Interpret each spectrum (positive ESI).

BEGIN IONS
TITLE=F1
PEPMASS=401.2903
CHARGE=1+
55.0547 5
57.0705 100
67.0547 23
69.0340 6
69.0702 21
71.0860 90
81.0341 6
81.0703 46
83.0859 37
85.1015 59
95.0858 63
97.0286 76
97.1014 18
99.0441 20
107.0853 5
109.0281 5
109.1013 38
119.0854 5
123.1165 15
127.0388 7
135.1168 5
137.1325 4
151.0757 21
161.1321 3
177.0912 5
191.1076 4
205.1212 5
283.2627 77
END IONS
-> Small ions: 151.0757 C9H11O2+, 127.0388 C6H7O3+, 109.1013 C8H13+, 99.0441 C5H7O2+, 97.1014 C7H13+, 97.0286 C5H5O2+, 95.0858 C7H11+, 85.1015 C6H13+, 83.0859 C6H11+, 81.0703 C6H9+, 71.0860 C5H11+, 69.0702 C5H9+, 69.0340 C4H5O+, 67.0547 C5H7+, 55.0547 C4H7+. tR 375 s.

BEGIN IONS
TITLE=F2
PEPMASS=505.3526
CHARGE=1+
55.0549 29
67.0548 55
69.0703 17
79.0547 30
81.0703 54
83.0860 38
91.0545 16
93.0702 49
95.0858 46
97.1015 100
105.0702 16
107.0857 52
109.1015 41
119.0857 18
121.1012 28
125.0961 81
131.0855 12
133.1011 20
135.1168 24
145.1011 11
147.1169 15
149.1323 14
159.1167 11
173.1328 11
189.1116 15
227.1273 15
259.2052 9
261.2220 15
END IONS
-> Small ions: 173.1328 C13H17+, 149.1323 C11H17+, 131.0855 C10H11+, 125.0961 C8H13O+, 119.0857 C9H11+, 109.1015 C8H13+, 107.0857 C8H11+, 105.0702 C8H9+, 97.1015 C7H13+, 95.0858 C7H11+, 93.0702 C7H9+, 91.0545 C7H7+, 83.0860 C6H11+, 81.0703 C6H9+, 79.0547 C6H7+, 69.0703 C5H9+. Possible markers: 91.0545 (benzyl or tropylium). tR 378 s.

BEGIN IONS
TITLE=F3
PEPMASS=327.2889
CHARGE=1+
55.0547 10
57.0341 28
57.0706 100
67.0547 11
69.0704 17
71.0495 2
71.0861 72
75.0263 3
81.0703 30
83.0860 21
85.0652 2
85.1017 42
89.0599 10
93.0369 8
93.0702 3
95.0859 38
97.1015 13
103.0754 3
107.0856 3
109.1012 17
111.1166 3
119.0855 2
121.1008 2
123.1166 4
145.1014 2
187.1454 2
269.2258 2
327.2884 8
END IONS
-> Small ions: 109.1012 C8H13+, 97.1015 C7H13+, 95.0859 C7H11+, 89.0599 C4H9O2+, 85.1017 C6H13+, 83.0860 C6H11+, 81.0703 C6H9+, 71.0861 C5H11+, 67.0547 C5H7+, 55.0547 C4H7+. tR 381 s.

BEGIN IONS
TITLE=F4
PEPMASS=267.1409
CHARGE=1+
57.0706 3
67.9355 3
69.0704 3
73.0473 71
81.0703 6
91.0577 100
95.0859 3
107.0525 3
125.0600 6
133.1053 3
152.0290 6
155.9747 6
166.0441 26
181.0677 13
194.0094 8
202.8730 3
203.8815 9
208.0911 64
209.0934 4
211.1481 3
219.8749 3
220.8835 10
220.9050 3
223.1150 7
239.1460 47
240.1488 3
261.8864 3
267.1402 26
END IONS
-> Small ions: 125.0600 C7H9O2+, 81.0703 C6H9+. tR 384 s.

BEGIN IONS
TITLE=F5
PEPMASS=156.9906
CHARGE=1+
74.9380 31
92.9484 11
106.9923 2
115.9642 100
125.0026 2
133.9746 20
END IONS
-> Likely inorganic or metal-containing ion. Confidence 0.80. tR 391 s.

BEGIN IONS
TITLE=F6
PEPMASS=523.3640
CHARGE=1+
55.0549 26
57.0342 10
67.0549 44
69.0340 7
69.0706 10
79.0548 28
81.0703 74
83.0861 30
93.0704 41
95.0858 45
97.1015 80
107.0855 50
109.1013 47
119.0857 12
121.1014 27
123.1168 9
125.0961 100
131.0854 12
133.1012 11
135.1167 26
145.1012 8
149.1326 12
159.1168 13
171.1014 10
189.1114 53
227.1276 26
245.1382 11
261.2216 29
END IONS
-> Small ions: 171.1014 C9H15O3+, 149.1326 C11H17+, 131.0854 C10H11+, 125.0961 C8H13O+, 119.0857 C9H11+, 109.1013 C8H13+, 107.0855 C8H11+, 97.1015 C7H13+, 95.0858 C7H11+, 93.0704 C7H9+, 81.0703 C6H9+, 79.0548 C6H7+. tR 378 s.

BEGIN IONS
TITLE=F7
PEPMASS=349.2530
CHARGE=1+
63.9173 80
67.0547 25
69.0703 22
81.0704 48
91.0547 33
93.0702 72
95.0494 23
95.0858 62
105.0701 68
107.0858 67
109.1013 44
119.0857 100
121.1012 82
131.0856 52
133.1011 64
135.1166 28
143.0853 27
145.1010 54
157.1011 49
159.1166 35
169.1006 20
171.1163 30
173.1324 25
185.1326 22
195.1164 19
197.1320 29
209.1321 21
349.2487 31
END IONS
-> Small ions: 173.1324 C13H17+, 157.1011 C12H13+, 143.0853 C11H11+, 131.0856 C10H11+, 119.0857 C9H11+, 109.1013 C8H13+, 107.0858 C8H11+, 105.0701 C8H9+, 95.0858 C7H11+, 95.0494 C6H7O+, 93.0702 C7H9+, 91.0547 C7H7+, 81.0704 C6H9+, 69.0703 C5H9+, 67.0547 C5H7+. Possible markers: 91.0547 (benzyl or tropylium). tR 382 s.

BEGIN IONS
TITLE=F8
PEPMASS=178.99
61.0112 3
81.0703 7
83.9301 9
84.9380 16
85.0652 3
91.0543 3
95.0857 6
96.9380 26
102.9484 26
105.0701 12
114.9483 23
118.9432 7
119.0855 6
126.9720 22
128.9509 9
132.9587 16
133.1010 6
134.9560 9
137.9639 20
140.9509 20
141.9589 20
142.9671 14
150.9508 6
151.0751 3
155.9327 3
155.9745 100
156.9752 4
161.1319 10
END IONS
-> Likely inorganic or metal-containing ion. Confidence 0.80. tR 375 s.

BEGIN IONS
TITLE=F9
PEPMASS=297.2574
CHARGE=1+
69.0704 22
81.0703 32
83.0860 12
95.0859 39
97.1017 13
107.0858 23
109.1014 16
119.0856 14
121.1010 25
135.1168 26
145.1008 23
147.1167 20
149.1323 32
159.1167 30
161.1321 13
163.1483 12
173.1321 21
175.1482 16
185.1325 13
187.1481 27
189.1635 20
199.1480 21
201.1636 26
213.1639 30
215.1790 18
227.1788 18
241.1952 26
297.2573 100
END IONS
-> Possibly a dimer of the ion at 149.1323. Small ions: 163.1483 C12H19+, 149.1323 C11H17+, 119.0856 C9H11+, 109.1014 C8H13+, 107.0858 C8H11+, 97.1017 C7H13+, 95.0859 C7H11+, 83.0860 C6H11+, 81.0703 C6H9+, 69.0704 C5H9+. tR 389 s.

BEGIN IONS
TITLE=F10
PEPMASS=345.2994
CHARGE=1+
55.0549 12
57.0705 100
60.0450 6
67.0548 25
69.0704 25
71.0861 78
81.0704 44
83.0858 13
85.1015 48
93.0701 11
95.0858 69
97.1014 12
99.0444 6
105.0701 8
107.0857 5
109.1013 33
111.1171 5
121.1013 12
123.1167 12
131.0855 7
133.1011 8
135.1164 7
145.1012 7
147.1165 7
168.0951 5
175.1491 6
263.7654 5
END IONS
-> Small ions: 131.0855 C10H11+, 109.1013 C8H13+, 107.0857 C8H11+, 105.0701 C8H9+, 99.0444 C5H7O2+, 97.1014 C7H13+, 95.0858 C7H11+, 93.0701 C7H9+, 85.1015 C6H13+, 83.0858 C6H11+, 81.0704 C6H9+, 69.0704 C5H9+. tR 381 s.

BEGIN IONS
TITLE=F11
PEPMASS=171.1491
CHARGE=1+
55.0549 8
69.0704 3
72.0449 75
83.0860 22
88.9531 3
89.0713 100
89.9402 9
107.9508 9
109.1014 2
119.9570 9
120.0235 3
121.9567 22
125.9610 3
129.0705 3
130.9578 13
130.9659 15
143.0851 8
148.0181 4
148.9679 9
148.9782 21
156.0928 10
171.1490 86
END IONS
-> Small ions: 89.0713 C3H9N2O+, 83.0860 C6H11+, 72.0449 C3H6NO+. tR 376 s.

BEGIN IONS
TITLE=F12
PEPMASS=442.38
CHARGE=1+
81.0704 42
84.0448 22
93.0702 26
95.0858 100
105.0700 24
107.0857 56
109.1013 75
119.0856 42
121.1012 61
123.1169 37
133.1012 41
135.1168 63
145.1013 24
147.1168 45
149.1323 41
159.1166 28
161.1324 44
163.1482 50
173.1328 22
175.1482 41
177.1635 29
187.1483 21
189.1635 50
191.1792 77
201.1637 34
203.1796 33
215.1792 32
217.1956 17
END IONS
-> Small ions: 173.1328 C13H17+, 163.1482 C12H19+, 149.1323 C11H17+, 119.0856 C9H11+, 109.1013 C8H13+, 107.0857 C8H11+, 105.0700 C8H9+, 95.0858 C7H11+, 93.0702 C7H9+, 84.0448 C4H6NO+, 81.0704 C6H9+. Possible markers: 84.0448 (glutamate or glutamine fragment). tR 391 s.

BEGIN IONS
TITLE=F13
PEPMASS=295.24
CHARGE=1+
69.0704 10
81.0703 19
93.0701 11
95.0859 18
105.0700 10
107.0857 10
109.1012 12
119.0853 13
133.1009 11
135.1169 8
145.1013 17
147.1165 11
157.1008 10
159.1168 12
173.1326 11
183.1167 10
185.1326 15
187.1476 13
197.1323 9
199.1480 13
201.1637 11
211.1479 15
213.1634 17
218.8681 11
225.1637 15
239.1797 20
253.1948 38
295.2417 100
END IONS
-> Small ions: 173.1326 C13H17+, 119.0853 C9H11+, 109.1012 C8H13+, 107.0857 C8H11+, 105.0700 C8H9+, 95.0859 C7H11+, 93.0701 C7H9+, 81.0703 C6H9+, 69.0704 C5H9+. tR 378 s.

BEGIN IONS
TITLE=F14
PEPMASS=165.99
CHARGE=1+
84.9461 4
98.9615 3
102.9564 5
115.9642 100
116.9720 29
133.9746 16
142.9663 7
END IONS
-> Likely inorganic or metal-containing ion. Confidence 0.80. tR 381 s.

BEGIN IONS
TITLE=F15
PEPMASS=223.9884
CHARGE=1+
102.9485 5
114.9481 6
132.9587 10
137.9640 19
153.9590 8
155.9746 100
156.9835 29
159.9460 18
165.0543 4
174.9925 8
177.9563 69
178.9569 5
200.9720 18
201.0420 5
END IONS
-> Likely inorganic or metal-containing ion. Confidence 0.80. tR 392 s.

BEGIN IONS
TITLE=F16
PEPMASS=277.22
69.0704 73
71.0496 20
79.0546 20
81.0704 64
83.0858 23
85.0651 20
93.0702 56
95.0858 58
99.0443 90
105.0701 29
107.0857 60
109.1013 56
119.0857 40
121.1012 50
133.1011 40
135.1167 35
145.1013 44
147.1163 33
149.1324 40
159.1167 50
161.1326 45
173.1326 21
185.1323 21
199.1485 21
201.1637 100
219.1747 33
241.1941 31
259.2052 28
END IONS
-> Small ions: 71.0496 C4H7O+. tR 393 s.

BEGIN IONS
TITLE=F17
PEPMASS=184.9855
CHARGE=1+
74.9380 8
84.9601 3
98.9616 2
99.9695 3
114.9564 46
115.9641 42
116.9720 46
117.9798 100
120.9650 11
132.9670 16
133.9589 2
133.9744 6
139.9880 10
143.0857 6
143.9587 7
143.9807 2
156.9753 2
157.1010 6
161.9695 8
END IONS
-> Likely inorganic or metal-containing ion. Confidence 0.80. tR 381 s.

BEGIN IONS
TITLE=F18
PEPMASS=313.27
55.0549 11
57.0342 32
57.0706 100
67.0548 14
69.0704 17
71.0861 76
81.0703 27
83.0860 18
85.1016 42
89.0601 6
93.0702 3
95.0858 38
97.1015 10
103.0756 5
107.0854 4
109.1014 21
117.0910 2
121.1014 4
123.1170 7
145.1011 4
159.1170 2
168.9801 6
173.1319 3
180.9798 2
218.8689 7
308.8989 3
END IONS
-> Small ions: 109.1014 C8H13+, 97.1015 C7H13+, 95.0858 C7H11+, 89.0601 C4H9O2+, 85.1016 C6H13+, 83.0860 C6H11+, 81.0703 C6H9+, 71.0861 C5H11+, 69.0704 C5H9+. tR 391 s.

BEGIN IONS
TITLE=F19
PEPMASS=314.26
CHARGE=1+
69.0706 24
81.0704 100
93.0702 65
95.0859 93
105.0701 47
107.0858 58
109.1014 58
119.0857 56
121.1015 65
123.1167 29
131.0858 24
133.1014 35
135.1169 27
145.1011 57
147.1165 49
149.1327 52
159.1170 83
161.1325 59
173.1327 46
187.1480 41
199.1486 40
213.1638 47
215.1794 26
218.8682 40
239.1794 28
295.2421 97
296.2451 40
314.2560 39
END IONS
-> Small ions: 173.1327 C13H17+, 149.1327 C11H17+, 131.0858 C10H11+, 119.0857 C9H11+, 109.1014 C8H13+, 107.0858 C8H11+, 105.0701 C8H9+, 95.0859 C7H11+, 93.0702 C7H9+, 81.0704 C6H9+. tR 379 s.

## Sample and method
Organism or sample type: Euphorbiaceae
Mass spectrometer: Q-Exactive Plus
Preparation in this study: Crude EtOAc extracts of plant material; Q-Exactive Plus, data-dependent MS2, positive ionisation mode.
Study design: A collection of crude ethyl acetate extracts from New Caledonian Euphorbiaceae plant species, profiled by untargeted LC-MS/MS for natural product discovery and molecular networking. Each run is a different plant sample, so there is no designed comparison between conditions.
Method: Q-Exactive Plus, ddMS2, positive mode
Setting: New Caledonia
Material: plant crude extract
Extract: ethyl acetate
Project: New Caledonian Euphorbiaceae part1
